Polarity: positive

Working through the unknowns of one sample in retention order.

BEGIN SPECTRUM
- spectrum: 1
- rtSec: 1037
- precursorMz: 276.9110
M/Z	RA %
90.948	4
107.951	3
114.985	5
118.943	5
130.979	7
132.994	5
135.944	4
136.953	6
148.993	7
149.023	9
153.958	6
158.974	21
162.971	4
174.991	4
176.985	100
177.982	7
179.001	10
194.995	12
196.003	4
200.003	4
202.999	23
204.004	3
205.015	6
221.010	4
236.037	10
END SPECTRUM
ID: Probably not a sample metabolite as such: iron adduct ion, FeC6H5O7S+.

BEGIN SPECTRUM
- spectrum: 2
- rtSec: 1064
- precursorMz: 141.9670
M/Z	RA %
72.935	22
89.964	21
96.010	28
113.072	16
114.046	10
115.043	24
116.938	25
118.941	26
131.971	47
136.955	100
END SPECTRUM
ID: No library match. No formula scored well.

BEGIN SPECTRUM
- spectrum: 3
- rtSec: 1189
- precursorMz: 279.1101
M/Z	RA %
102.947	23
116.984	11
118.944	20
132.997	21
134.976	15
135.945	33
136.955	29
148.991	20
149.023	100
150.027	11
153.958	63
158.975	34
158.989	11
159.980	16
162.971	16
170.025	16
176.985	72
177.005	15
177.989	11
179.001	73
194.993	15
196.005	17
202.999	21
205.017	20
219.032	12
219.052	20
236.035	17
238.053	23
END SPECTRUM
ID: Reads as metal adduct ion.
